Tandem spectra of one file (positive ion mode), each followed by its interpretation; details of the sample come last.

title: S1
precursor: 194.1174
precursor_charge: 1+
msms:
  58.0656: 136  # C3H8N+ loss of C8H8O2
  71.9520: 175
  107.0489: 22
  112.9783: 68
  123.0440: 32  # C7H7O2+ loss of C4H9N
  130.9888: 81
  135.0439: 646  # C8H7O2+ loss of C3H9N
  136.0472: 24
  194.1172: 1000  # precursor
Interpretation: Likely formula C11H16NO2 ([M]+, ion C11H16NO2+). (p = 0.80). RT = 222 s.
Chance of each structure for C11H16NO2 [M]+: 0.48 (4-carboxyphenyl)methyl-trimethylazanium, C[N+](C)(C)Cc1ccc(C(=O)O)cc1; 0.03 (3-carboxyphenyl)methyl-trimethylazanium, C[N+](C)(C)Cc1cccc(C(=O)O)c1; 0.49 something else

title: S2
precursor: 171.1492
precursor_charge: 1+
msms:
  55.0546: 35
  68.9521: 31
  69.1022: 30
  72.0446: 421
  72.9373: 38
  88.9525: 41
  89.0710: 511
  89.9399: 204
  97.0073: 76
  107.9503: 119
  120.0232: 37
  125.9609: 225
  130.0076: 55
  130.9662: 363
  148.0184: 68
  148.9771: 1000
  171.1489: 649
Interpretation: Tentative composition C9H19N2O+. Some main peaks are unassigned, so the spectrum may be mixed. RT = 174 s

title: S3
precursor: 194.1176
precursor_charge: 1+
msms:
  58.0656: 218  # C3H8N+ loss of C8H8O2
  71.9520: 70
  107.0495: 26  # C7H7O+ loss of C4H9NO
  111.9682: 20
  135.0440: 582  # C8H7O2+ loss of C3H9N
  136.0476: 18
  194.1174: 1000  # precursor
Interpretation: Tentatively (4-carboxyphenyl)methyl-trimethylazanium, C[N+](C)(C)Cc1ccc(C(=O)O)cc1 (C11H16NO2, [M]+). (p = 0.57). RT = 189 s.
Chance of each structure for C11H16NO2 [M]+: 0.57 (4-carboxyphenyl)methyl-trimethylazanium, C[N+](C)(C)Cc1ccc(C(=O)O)cc1; 0.06 (3-carboxyphenyl)methyl-trimethylazanium, C[N+](C)(C)Cc1cccc(C(=O)O)c1; 0.37 something else

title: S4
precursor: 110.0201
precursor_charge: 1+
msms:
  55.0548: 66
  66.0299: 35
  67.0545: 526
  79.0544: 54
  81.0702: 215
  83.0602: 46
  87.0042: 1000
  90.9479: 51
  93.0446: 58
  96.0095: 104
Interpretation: Likely magnesium adduct ion: MgC2H4N3O+. This scan alone may not settle the call. (p = 0.90). RT = 184 s

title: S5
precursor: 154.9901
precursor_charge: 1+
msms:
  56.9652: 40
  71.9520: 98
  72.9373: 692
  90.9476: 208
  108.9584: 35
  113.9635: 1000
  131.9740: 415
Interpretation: Likely inorganic or metal-containing ion. (p = 0.80). RT = 215 s

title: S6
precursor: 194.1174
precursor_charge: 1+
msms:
  58.0655: 198  # C3H8N+ loss of C8H8O2
  71.9520: 99
  91.0541: 25
  107.0489: 58  # C7H7O+ loss of C4H9NO
  111.9680: 25
  112.9779: 24
  130.9887: 68
  133.1009: 150  # C10H13+ loss of CH3NO2
  134.1045: 34
  135.0439: 709  # C8H7O2+ loss of C3H9N
  194.1173: 1000  # precursor
Interpretation: Likely formula C11H16NO2 ([M]+, ion C11H16NO2+). (p = 0.79). RT = 211 s.
Chance of each structure for C11H16NO2 [M]+: 0.48 (4-carboxyphenyl)methyl-trimethylazanium, C[N+](C)(C)Cc1ccc(C(=O)O)cc1; 0.03 (3-carboxyphenyl)methyl-trimethylazanium, C[N+](C)(C)Cc1cccc(C(=O)O)c1; 0.49 something else

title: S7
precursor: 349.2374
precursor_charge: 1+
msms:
  51.0567: 27
  81.0702: 145  # C6H9+
  91.0540: 36  # C7H7+
  93.0696: 52  # C7H9+
  95.0854: 119  # C7H11+
  105.0700: 55  # C8H9+
  107.0856: 62  # C8H11+
  109.1020: 36  # C8H13+
  119.0851: 53  # C9H11+
  133.1016: 52  # C10H13+
  135.1177: 31
  145.1015: 59  # C11H13+
  147.1168: 209  # C11H15+
  159.1178: 39
  197.1144: 33
  213.1245: 34
  277.1950: 40  # C21H25+ loss of H8O4
  295.2050: 69  # C21H27O+ loss of 3 H2O
  301.2139: 39
  313.2148: 148  # C21H29O2+ loss of 2 H2O
  331.2266: 63  # C21H31O3+ loss of H2O
  349.2375: 1000  # precursor
Interpretation: [M+H]+ of C21H32O4; a weak lead is Alfadolone, CC12CC(=O)C3C(CCC4CC(O)CCC43C)C1CCC2C(=O)CO or something close to it. (p = 0.65). RT = 198 s.
Chance of each structure for C21H32O4 [M+H]+: 0.44 Alfadolone, CC12CC(=O)C3C(CCC4CC(O)CCC43C)C1CCC2C(=O)CO; 0.20 CC(=O)C1(O)CCC2C3CCC4CC(O)CCC4(C)C3C(=O)CC21C; 0.07 CC(=O)C1CCC2C3CCC4CC(O)C(O)CC4(C)C3C(=O)CC12C; 0.29 something else

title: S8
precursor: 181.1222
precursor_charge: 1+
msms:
  56.9653: 43
  93.0697: 72  # C7H9+ loss of C4H8O2
  105.0693: 44  # C8H9+ loss of C3H8O2
  107.0856: 77  # C8H11+ loss of C3H6O2
  116.0022: 40
  116.9720: 87
  121.1010: 1000  # C9H13+ loss of C2H4O2
  135.0808: 40
  135.1163: 58  # C10H15+ loss of CH2O2
  136.0755: 424
  163.1115: 85  # C11H15O+ loss of H2O
  164.0701: 557
  165.0696: 39
  166.0779: 63
  181.1224: 70  # precursor
Interpretation: Likely formula C11H16O2 ([M+H]+, ion C11H17O2+). This scan alone may not settle the call. (p = 0.77). RT = 172 s.
Chance of each structure for C11H16O2 [M+H]+: 0.27 Dihydroactinidiolide, CC1(C)CCCC2(C)OC(=O)C=C12; 0.07 5,6,7a-trimethyl-3,3a,4,7-tetrahydro-1-benzofuran-2-one, CC1=C(C)CC2(C)OC(=O)CC2C1; 0.04 O=C1CC2CCCC3CCCC32O1; 0.04 6,6,8-trimethyl-2-oxabicyclo[3.3.1]non-7-en-3-one, CC1=CC(C)(C)C2CC(=O)OC1C2; 0.03 7-oxatricyclo[4.3.3.01,6]dodecan-8-one, O=C1CC23CCCCC2(CCC3)O1; 0.55 something else

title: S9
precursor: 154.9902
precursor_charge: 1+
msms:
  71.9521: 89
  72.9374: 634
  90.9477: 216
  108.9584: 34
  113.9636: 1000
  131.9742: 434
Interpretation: Likely inorganic or metal-containing ion. (p = 0.80). RT = 193 s

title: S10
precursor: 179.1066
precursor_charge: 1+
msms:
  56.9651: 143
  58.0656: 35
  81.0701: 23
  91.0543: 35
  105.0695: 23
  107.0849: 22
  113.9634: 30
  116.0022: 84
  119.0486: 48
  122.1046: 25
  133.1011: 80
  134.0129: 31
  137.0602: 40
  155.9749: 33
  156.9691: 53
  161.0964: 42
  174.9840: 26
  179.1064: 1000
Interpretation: Composition C11H15O2+; not identified further. This scan alone may not settle the call. RT = 177 s

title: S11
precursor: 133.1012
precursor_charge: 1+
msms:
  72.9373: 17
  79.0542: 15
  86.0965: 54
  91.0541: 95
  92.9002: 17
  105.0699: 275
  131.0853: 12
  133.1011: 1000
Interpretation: Neutral losses: C2H4 to 105.0699, C3H6 to 91.0541. Low-mass fragments fit 105.0699 C8H9+, 91.0541 C7H7+, 79.0542 C6H7+. Possible markers: 91.0541 (benzyl or tropylium). RT = 194 s

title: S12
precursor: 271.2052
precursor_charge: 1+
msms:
  77.0326: 28
  83.0854: 40  # C6H11+ loss of C13H16O
  95.0856: 53  # C7H11+ loss of C12H16O
  105.0698: 53  # C8H9+ loss of C11H18O
  107.0855: 48  # C8H11+ loss of C11H16O
  133.1012: 31  # C10H13+ loss of C9H14O
  135.1172: 42  # C10H15+ loss of C9H12O
  145.1009: 135  # C11H13+ loss of C8H14O
  147.1165: 40  # C11H15+ loss of C8H12O
  157.1009: 34  # C12H13+ loss of C7H14O
  159.1165: 53  # C12H15+ loss of C7H12O
  161.0960: 45  # C11H13O+ loss of C8H14
  161.1325: 60  # C12H17+ loss of C7H10O
  171.1163: 60  # C13H15+ loss of C6H12O
  183.1165: 42  # C14H15+ loss of C5H12O
  187.1475: 32  # C14H19+ loss of C5H8O
  189.1275: 28  # C13H17O+ loss of C6H10
  197.1327: 35  # C15H17+ loss of C4H10O
  202.1587: 31
  207.0322: 120
  213.1642: 32  # C16H21+ loss of C3H6O
  225.0441: 41
  225.1637: 33  # C17H21+ loss of C2H6O
  227.1800: 45  # C17H23+ loss of C2H4O
  253.1937: 297
  254.1973: 38
  271.2054: 1000  # precursor
Interpretation: Composition C19H27O+; not identified further. Likely class: Steroids and steroid derivatives. (p = 1.00). RT = 223 s.
Chance of each structure: 0.34 CC12CCC3C(CC=C4CCCCC43C)C1=CCC2=O as [M+H]+; 0.06 Dehydroepiandrosterone, CC12CCC3C(CC=C4CC(O)CCC43C)C1CCC2=O as [M+H-H2O]+; 0.60 something else

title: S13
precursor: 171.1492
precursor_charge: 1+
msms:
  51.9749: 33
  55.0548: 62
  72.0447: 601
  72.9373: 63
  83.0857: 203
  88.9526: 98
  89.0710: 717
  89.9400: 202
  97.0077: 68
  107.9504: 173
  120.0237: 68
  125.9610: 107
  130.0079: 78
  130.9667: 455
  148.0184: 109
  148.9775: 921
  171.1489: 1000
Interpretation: Tentative composition C9H19N2O+. RT = 195 s

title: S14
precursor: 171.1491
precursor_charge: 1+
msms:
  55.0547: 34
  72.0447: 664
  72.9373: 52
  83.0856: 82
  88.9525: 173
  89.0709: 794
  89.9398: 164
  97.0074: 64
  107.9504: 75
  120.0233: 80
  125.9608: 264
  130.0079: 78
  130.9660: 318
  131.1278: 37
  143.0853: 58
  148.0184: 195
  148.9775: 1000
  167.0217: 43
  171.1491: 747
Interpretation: Tentative composition C9H19N2O+. RT = 222 s

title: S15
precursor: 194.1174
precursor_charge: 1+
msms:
  58.0656: 200  # C3H8N+ loss of C8H8O2
  71.9521: 137
  107.0490: 21
  112.9783: 48
  130.9889: 26
  135.0439: 615  # C8H7O2+ loss of C3H9N
  194.1174: 1000  # precursor
Interpretation: Likely formula C11H16NO2 ([M]+, ion C11H16NO2+). (p = 0.80). RT = 200 s.
Chance of each structure for C11H16NO2 [M]+: 0.48 (4-carboxyphenyl)methyl-trimethylazanium, C[N+](C)(C)Cc1ccc(C(=O)O)cc1; 0.03 (3-carboxyphenyl)methyl-trimethylazanium, C[N+](C)(C)Cc1cccc(C(=O)O)c1; 0.49 something else

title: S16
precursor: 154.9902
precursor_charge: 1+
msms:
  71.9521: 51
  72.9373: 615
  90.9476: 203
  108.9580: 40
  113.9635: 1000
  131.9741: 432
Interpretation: Likely inorganic or metal-containing ion. (p = 0.80). RT = 171 s

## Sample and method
Organism: Rattus
Mass spectrometer: Q Exactive
Preparation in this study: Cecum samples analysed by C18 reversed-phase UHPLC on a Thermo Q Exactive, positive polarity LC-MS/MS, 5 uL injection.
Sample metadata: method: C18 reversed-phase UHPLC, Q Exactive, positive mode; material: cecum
Study: SEED - Rat Cecum
Repository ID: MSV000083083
